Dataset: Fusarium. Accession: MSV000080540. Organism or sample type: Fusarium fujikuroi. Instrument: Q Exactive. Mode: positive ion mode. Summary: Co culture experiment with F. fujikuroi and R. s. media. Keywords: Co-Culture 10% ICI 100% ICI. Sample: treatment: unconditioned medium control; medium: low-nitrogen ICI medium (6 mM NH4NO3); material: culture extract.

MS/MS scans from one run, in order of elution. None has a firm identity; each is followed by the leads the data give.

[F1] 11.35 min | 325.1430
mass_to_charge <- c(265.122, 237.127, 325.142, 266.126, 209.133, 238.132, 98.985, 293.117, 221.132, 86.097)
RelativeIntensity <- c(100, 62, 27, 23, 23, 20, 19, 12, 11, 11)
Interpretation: Losses from the precursor: CH4O to 293.117, C2H4O2 to 265.122. Small ions: 86.097 C5H12N+.

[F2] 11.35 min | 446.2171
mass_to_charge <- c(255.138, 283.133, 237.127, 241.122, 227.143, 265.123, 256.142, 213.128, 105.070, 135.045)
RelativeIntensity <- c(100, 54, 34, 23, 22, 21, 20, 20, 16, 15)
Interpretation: C24H32NO7+; most likely C24H31NO7 as [M+H]+. No structure assigned.
Assigned peaks: 283.133 C18H19O3+ | 265.123 C18H17O2+ | 255.138 C17H19O2+ | 241.122 C16H17O2+ | 237.127 C17H17O+ | 227.143 C16H19O+ | 213.128 C15H17O+ | 135.045 C8H7O2+ | 105.070 C8H9+

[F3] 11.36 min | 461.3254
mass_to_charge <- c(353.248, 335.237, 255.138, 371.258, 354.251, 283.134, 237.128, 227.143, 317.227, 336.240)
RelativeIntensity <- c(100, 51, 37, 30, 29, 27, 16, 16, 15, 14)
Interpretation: The ion is C28H45O5+. Some main peaks are unassigned, so the spectrum may be mixed.

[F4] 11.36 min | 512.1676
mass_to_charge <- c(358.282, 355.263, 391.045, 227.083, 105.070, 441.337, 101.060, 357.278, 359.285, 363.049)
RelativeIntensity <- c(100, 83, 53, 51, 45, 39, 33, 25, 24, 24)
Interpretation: Ion formula probably C25H31KNO8+. This ion alone may not settle the call. Some main peaks are unassigned, so the spectrum may be mixed.

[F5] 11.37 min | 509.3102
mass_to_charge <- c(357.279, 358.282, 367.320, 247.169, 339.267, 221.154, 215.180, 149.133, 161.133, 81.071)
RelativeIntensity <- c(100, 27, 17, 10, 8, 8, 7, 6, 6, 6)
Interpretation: C28H45O8+; most likely C28H44O8 as [M+H]+. No structure assigned.
Assigned peaks: 357.279 C24H37O2+ | 339.267 C24H35O+ | 247.169 C16H23O2+ | 221.154 C14H21O2+ | 215.180 C16H23+ | 161.133 C12H17+ | 149.133 C11H17+ | 81.071 C6H9+

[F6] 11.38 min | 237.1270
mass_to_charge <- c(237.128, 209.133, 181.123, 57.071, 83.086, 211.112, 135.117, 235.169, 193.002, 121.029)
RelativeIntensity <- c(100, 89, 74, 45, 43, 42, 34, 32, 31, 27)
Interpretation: Ion formula probably C17H17O+.

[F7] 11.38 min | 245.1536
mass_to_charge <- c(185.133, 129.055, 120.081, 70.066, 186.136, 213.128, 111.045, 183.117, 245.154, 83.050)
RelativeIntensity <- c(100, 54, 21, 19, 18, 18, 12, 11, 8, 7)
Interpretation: Losses from the precursor: CH4O to 213.128, C2H4O2 to 185.133. Small ions: 111.045 C6H7O2+, 83.050 C5H7O+, 70.066 C4H8N+. Often a marker: 70.066 (proline immonium); isomers are possible.

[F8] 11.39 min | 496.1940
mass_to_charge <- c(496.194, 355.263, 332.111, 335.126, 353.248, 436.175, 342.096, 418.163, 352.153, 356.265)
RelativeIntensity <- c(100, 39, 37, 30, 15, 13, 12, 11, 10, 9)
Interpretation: C25H31NNaO8+; most likely C25H31NO8 as [M+Na]+. No structure assigned.
Assigned peaks: 496.194 C25H31NNaO8+ (precursor) | 436.175 C23H27NNaO6+ | 418.163 C23H25NNaO5+ | 352.153 C19H23NNaO4+ | 342.096 C16H17NNaO6+ | 335.126 C19H20NaO4+ | 332.111 C15H19NNaO6+

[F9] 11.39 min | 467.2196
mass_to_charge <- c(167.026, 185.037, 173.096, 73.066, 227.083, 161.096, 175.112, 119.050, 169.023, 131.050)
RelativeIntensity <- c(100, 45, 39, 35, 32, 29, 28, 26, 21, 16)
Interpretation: Small ions: 73.066 C4H9O+. Candidate ion formulas, none certain: C23H35N2O6S+ (score 0.08, explains 91%).

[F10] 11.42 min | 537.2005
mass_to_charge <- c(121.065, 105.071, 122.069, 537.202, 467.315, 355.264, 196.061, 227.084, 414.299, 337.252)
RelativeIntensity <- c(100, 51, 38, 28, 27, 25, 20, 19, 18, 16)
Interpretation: Small ions: 105.071 C8H9+.

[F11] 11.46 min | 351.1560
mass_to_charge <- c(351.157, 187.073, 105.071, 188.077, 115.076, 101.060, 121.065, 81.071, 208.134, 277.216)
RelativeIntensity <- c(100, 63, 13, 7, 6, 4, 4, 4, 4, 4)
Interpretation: Ion formula probably C20H24NaO4+. This scan alone may not settle the call.
Assigned peaks: 351.157 C20H24NaO4+ (precursor) | 187.073 C10H12NaO2+ | 121.065 C8H9O+ | 115.076 C6H11O2+ | 105.071 C8H9+ | 101.060 C5H9O2+ | 81.071 C6H9+

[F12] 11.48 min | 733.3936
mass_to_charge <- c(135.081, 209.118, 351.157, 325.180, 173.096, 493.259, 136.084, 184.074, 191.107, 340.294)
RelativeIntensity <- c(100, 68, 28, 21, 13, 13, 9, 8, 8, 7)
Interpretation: [M+H]+ of C43H56O10; a weak lead is CC(C)(c1ccc(OCC(O)CO)cc1)c1ccc(OCC(O)CCCC(O)COc2ccc(C(C)(C)c3ccc(OCC(O)CO)cc3)cc2)cc1 or something close to it.
Assigned peaks: 493.259 C30H37O6+ | 325.180 C21H25O3+ | 209.118 C12H17O3+ | 191.107 C12H15O2+ | 173.096 C12H13O+ | 135.081 C9H11O+

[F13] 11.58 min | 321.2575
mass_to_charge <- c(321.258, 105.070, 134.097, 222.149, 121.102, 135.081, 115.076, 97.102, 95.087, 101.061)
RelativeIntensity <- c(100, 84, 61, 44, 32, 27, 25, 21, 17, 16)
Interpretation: Small ions: 121.102 C9H13+, 105.070 C8H9+, 101.061 C5H9O2+, 97.102 C7H13+, 95.087 C7H11+.

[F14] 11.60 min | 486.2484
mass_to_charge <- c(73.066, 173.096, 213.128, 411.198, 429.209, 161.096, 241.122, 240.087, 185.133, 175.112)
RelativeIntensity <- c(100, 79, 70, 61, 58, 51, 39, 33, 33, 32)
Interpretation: C27H36NO7+; most likely C27H35NO7 as [M+H]+. No structure assigned. This scan alone may not settle the call.
Assigned peaks: 241.122 C16H17O2+ | 240.087 C11H14NO5+ | 213.128 C15H17O+ | 185.133 C14H17+ | 175.112 C12H15O+ | 173.096 C12H13O+ | 161.096 C11H13O+ | 73.066 C4H9O+

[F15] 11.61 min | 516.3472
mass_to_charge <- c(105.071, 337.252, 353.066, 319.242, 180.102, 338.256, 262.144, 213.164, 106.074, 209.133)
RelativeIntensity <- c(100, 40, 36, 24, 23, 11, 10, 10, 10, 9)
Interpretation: Ion formula probably C34H46NO3+. This ion alone may not settle the call.
Assigned peaks: 337.252 C24H33O+ | 319.242 C24H31+ | 262.144 C15H20NO3+ | 213.164 C16H21+ | 209.133 C16H17+ | 180.102 C10H14NO2+ | 105.071 C8H9+

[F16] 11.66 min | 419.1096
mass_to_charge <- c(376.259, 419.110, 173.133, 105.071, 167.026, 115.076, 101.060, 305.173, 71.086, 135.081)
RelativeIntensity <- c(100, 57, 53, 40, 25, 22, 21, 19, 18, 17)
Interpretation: The ion is C22H20NaO7+. This ion alone may not settle the call.

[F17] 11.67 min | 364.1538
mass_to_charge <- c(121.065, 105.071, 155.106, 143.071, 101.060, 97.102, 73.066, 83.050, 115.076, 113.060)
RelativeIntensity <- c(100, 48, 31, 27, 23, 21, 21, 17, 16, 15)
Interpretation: The ion is C22H22NO4+. This scan alone may not settle the call.
Assigned peaks: 155.106 C9H15O2+ | 143.071 C7H11O3+ | 121.065 C8H9O+ | 115.076 C6H11O2+ | 113.060 C6H9O2+ | 105.071 C8H9+ | 101.060 C5H9O2+ | 97.102 C7H13+ | 83.050 C5H7O+ | 73.066 C4H9O+

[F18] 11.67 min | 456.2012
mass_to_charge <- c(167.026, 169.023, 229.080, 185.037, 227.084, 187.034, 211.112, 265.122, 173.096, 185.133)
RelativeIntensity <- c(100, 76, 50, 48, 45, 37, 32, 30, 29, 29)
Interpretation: Ion formula probably C25H30NO7+. This scan alone may not settle the call.
Assigned peaks: 265.122 C18H17O2+ | 211.112 C15H15O+ | 185.133 C14H17+ | 173.096 C12H13O+

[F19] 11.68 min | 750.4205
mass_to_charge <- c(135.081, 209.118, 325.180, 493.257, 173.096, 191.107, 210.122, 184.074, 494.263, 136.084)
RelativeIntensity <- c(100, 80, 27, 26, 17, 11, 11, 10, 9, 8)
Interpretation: [M+NH4]+ of C43H56O10; a weak lead is CC(C)(c1ccc(OCC(O)CO)cc1)c1ccc(OCC(O)CCCC(O)COc2ccc(C(C)(C)c3ccc(OCC(O)CO)cc3)cc2)cc1 or something close to it. Class: Benzene and substituted derivatives.
Assigned peaks: 493.257 C30H37O6+ | 325.180 C21H25O3+ | 209.118 C12H17O3+ | 191.107 C12H15O2+ | 173.096 C12H13O+ | 135.081 C9H11O+

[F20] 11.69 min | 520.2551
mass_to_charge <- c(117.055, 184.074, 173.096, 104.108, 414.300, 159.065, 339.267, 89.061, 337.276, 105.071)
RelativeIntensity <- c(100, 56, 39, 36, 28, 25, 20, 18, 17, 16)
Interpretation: Small ions: 117.055 C5H9O3+, 105.071 C8H9+, 104.108 C5H14NO+, 89.061 C4H9O2+. Often a marker: 104.108 (choline), 89.061 (polyethylene glycol unit); isomers are possible.

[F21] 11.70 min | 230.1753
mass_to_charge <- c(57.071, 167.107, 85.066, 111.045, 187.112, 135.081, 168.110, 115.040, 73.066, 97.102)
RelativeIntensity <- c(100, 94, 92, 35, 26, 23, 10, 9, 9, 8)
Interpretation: C12H24NO3+; most likely C12H20O3 as [M+NH4]+. No structure assigned.
Assigned peaks: 167.107 C10H15O2+ | 135.081 C9H11O+ | 115.040 C5H7O3+ | 111.045 C6H7O2+ | 97.102 C7H13+ | 85.066 C5H9O+ | 73.066 C4H9O+ | 57.071 C4H9+

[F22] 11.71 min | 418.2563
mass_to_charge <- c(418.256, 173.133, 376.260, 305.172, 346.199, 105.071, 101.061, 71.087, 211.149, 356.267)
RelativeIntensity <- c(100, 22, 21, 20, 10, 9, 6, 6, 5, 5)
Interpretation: C22H37NNaO5+; most likely C22H37NO5 as [M+Na]+. No structure assigned.
Assigned peaks: 418.256 C22H37NNaO5+ (precursor) | 346.199 C18H29NNaO4+ | 305.172 C16H26NaO4+ | 211.149 C16H19+ | 173.133 C13H17+ | 105.071 C8H9+ | 101.061 C5H9O2+ | 71.087 C5H11+

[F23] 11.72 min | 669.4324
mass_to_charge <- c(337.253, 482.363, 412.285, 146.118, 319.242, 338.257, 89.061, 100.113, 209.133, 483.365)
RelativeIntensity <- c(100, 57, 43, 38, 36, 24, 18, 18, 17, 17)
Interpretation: Small ions: 100.113 C6H14N+, 89.061 C4H9O2+. Often a marker: 89.061 (polyethylene glycol unit); isomers are possible.

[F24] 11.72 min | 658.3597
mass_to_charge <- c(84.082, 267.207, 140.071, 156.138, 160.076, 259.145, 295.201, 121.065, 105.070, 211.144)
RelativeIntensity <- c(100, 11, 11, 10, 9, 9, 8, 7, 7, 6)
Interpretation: Small ions: 105.070 C8H9+, 84.082 C5H10N+. Often a marker: 84.082 (lysine or pipecolate immonium); isomers are possible.

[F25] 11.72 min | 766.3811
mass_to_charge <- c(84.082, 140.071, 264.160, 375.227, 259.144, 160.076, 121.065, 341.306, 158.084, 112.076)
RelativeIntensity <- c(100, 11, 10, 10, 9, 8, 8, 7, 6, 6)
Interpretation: Ion formula probably C43H52N5O8+.
Possible structures for C43H51N5O8 [M+H]+ (probability): COC(=O)C1CC=CCc2cc3ccccc3c(c2OC)-c2c(OC)c(cc3ccccc23)CC(NC(C)=O)C(=O)NC(C)C(=O)NC(CCCCN)C(=O)N1: 0.15 | other: 0.85
Assigned peaks: 341.306 C21H41O3+ | 264.160 C15H22NO3+ | 259.144 C15H19N2O2+ | 160.076 C10H10NO+ | 140.071 C7H10NO2+ | 121.065 C8H9O+ | 112.076 C6H10NO+ | 84.082 C5H10N+

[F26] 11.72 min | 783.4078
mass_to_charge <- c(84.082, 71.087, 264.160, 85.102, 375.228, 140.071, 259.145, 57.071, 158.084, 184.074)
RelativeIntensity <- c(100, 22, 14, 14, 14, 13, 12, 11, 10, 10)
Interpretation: Small ions: 85.102 C6H13+, 84.082 C5H10N+, 71.087 C5H11+. Often a marker: 84.082 (lysine or pipecolate immonium); isomers are possible.

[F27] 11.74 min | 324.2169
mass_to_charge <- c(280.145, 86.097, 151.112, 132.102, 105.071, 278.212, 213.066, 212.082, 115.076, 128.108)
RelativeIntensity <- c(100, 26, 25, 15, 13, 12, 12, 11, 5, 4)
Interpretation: The ion is C18H30NO4+. Some main peaks are unassigned, so the spectrum may be mixed.

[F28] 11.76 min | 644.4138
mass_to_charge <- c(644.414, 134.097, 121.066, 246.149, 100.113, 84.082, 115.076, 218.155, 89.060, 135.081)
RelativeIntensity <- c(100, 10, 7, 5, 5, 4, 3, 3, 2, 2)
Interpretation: Small ions: 135.081 C9H11O+, 134.097 C9H12N+, 121.066 C8H9O+, 115.076 C6H11O2+, 100.113 C6H14N+, 89.060 C4H9O2+, 84.082 C5H10N+. Often a marker: 89.060 (polyethylene glycol unit), 84.082 (lysine or pipecolate immonium); isomers are possible. Candidate ion formulas, none certain: C37H58NO8+ (score 0.31, explains 96%); C35H59NNaO8+ (score 0.16, explains 100%).

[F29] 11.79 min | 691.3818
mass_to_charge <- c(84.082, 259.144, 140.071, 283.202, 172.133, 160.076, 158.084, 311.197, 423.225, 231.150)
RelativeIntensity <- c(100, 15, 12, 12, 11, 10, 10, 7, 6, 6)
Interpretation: Ion formula probably C37H51N6O7+. This ion alone may not settle the call.
Assigned peaks: 423.225 C20H31N4O6+ | 283.202 C15H27N2O3+ | 259.144 C15H19N2O2+ | 231.150 C14H19N2O+ | 172.133 C9H18NO2+ | 160.076 C10H10NO+ | 158.084 C10H10N2+• | 140.071 C7H10NO2+ | 84.082 C5H10N+

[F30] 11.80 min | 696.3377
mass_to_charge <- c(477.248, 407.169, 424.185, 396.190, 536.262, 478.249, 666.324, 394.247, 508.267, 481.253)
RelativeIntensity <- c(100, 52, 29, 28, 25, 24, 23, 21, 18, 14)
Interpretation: C37H47N5NaO7+; most likely C37H47N5O7 as [M+Na]+. No structure assigned. Class: Carboxylic acids and derivatives. This ion alone may not settle the call.
Assigned peaks: 477.248 C25H34N4NaO4+ | 407.169 C20H24N4NaO4+

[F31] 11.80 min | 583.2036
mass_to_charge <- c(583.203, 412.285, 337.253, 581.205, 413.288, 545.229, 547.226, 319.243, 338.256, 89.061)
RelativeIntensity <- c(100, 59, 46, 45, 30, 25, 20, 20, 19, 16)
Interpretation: Small ions: 89.061 C4H9O2+. Often a marker: 89.061 (polyethylene glycol unit); isomers are possible.

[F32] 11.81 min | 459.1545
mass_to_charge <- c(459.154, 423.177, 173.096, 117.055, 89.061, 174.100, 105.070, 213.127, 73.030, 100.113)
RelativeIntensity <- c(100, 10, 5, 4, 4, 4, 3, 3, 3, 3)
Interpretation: Small ions: 117.055 C5H9O3+, 105.070 C8H9+, 100.113 C6H14N+, 89.061 C4H9O2+, 73.030 C3H5O2+. Often a marker: 89.061 (polyethylene glycol unit); isomers are possible.

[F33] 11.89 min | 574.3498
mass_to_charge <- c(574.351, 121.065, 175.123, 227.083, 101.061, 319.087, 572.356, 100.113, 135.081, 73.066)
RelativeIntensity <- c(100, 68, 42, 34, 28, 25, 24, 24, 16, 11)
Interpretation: C31H53KNO6+; most likely C31H53NO6 as [M+K]+. No structure assigned. Class: Steroids and steroid derivatives. This ion alone may not settle the call.
Assigned peaks: 574.351 C31H53KNO6+ (precursor) | 227.083 C13H16KO+ | 135.081 C9H11O+ | 121.065 C8H9O+ | 101.061 C5H9O2+ | 100.113 C6H14N+ | 73.066 C4H9O+

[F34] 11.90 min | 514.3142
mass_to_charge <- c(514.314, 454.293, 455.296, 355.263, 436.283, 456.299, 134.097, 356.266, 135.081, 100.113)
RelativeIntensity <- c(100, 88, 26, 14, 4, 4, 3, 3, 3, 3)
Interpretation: C28H45NNaO6+; most likely C28H45NO6 as [M+Na]+. No structure assigned. Class: Steroids and steroid derivatives.
Assigned peaks: 514.314 C28H45NNaO6+ (precursor) | 454.293 C26H41NNaO4+ | 436.283 C26H39NNaO3+
